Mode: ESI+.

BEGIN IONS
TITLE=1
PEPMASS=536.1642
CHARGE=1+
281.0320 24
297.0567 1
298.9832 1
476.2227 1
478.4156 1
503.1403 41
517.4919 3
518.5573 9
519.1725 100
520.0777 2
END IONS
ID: Likely siloxane background ion. A better scan would help confirm this. tR 1109 s.

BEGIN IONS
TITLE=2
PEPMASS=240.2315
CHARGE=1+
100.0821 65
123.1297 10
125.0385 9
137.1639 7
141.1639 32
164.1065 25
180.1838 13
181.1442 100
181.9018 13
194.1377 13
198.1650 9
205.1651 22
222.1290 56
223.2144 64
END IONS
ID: Tentative composition C15H30NO+. Much of the strong signal is not assigned to this ion. tR 1128 s.

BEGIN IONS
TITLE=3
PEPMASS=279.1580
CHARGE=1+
149.0447 16
151.1156 2
181.2278 1
203.2327 1
205.1205 100 C13H17O2+ (loss of C3H6O2)
209.2032 2
219.1844 2
221.2535 2
223.1635 2
233.2679 2
237.2446 1
243.2485 3
261.2452 20
262.2865 2
END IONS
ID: C16H23O4+; most likely C16H22O4 as [M+H]+. No structure assigned. A better scan would help confirm this. tR 1156 s.
Structure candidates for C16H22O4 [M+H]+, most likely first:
Dibutyl phthalate, CCCCOC(=O)c1ccccc1C(=O)OCCCC: 0.18
Diisobutyl phthalate, CC(C)COC(=O)c1ccccc1C(=O)OCC(C)C: 0.10
MEHP, CCCCC(CC)COC(=O)c1ccccc1C(=O)O: 0.05
Octyl hydrogen phthalate, CCCCCCCCOC(=O)c1ccccc1C(=O)O: 0.04
none of these: 0.63

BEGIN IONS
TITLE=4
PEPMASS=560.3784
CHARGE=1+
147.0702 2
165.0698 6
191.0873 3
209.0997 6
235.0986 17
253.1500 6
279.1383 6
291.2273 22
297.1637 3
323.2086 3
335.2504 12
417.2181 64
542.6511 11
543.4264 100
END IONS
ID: Tentative composition C29H54NO9+. A better scan would help confirm this. Much of the strong signal is not assigned to this ion. tR 1117 s.

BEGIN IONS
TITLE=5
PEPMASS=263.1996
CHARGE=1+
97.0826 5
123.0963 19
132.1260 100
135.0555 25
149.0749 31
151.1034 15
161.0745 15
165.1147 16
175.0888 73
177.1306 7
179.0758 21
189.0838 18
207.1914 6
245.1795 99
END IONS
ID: The ion is C17H27O2+. A better scan would help confirm this. Much of the strong signal is not assigned to this ion. tR 1135 s.

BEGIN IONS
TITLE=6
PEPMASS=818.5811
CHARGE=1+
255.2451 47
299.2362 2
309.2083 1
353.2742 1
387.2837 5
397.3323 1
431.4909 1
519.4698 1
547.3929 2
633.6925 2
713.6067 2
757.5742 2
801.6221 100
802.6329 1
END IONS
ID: The ion is C40H84NO15+. A better scan would help confirm this. Much of the strong signal is not assigned to this ion. tR 1116 s.

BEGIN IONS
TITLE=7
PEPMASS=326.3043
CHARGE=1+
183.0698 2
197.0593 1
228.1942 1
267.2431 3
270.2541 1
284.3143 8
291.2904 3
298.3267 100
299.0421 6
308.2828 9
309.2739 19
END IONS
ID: Tentative composition C20H40NO2+. A better scan would help confirm this. Much of the strong signal is not assigned to this ion. tR 1148 s.

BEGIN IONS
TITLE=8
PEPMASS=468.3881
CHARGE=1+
97.1009 5 C7H13+
104.1067 11
111.1165 4 C8H15+
113.1321 3
117.0906 6 C6H13O2+
133.0854 100
169.1943 3
177.1115 29
195.1219 6 C8H19O5+
239.1479 6 C10H23O6+
257.2466 8 C16H33O2+
283.1741 20 C12H27O7+
301.2726 2
451.3612 8 C24H51O7+ (loss of NH3)
END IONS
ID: [M+NH4]+ of C24H50O7; a weak lead is Hexaethylene glycol monododecyl ether, CCCCCCCCCCCCOCCOCCOCCOCCOCCOCCO or something close to it. tR 1122 s.
Structure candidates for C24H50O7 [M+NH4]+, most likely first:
Hexaethylene glycol monododecyl ether, CCCCCCCCCCCCOCCOCCOCCOCCOCCOCCO: 0.43
none of these: 0.57

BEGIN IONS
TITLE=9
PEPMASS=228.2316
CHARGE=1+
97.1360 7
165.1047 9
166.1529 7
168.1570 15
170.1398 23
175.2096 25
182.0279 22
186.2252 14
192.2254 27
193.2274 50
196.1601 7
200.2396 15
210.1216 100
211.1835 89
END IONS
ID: Tentative composition C14H30NO+. A better scan would help confirm this. Much of the strong signal is not assigned to this ion. tR 1107 s.

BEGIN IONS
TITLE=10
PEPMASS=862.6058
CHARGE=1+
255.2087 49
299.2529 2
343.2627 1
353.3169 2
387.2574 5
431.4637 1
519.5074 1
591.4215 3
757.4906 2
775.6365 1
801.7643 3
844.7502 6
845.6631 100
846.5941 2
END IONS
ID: Tentative composition C42H88NO16+. A better scan would help confirm this. Much of the strong signal is not assigned to this ion. tR 1104 s.

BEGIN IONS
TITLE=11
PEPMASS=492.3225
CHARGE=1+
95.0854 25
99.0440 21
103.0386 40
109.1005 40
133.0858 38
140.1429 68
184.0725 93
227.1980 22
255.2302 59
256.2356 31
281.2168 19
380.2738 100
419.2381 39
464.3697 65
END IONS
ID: Tentative composition C28H47NO4P+. Another ion of the same compound would help confirm this. tR 1145 s.

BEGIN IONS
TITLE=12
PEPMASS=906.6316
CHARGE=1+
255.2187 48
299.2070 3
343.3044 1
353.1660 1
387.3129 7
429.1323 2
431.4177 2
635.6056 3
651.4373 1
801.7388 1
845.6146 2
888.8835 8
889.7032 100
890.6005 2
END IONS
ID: Tentative composition C44H92NO17+. A better scan would help confirm this. Much of the strong signal is not assigned to this ion. tR 1099 s.

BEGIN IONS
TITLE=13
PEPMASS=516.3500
93.0697 1
103.0387 100 C4H7O3+
104.1068 2
121.0645 25 C8H9O+
133.0854 3
147.0647 5 C6H11O4+
147.0799 5 C10H11O+
149.0955 2
163.1111 1
165.0905 17 C10H13O2+
209.1164 6 C12H17O3+
235.1168 2
247.2048 16 C17H27O+
291.2309 13 C19H31O2+
END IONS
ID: C27H50NO8+; most likely C27H46O8 as [M+NH4]+. No structure assigned. A better scan would help confirm this. tR 1151 s.
Structure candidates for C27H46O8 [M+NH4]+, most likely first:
CCCCCCCCCc1ccc(OCCOCCOCCOCCOCCOCC(=O)O)cc1: 0.26
CCCCCCC(C)(C)c1ccc(OCCOCCOCCOCCOCCOCC(=O)O)cc1 (in silico): 0.05
CCC(C)CCC(CC)c1ccc(OCCOCCOCCOCCOCCOCC(=O)O)cc1: 0.03
none of these: 0.66

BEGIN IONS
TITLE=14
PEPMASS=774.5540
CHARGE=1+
255.1936 39 C15H27O3+
255.8013 3
299.2306 1
387.2654 5 C28H35O+
431.3787 1
503.3560 1
669.6351 1
713.6138 2
757.5549 100
758.5323 2
END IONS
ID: The ion is C38H80NO14+. A better scan would help confirm this. tR 1124 s.

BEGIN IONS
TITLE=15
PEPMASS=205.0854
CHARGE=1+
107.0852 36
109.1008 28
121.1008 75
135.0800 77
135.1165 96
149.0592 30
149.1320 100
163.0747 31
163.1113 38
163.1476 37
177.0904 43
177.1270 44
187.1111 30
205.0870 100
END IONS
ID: The ion is C12H13O3+. tR 1128 s.

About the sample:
Sample origin: Homo sapiens
MS platform: LTQ Orbitrap Velos
Treatment: mock infection (control)
Time: 36 h
Method: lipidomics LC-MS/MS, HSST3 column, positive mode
Material: primary lung fibroblasts
Title: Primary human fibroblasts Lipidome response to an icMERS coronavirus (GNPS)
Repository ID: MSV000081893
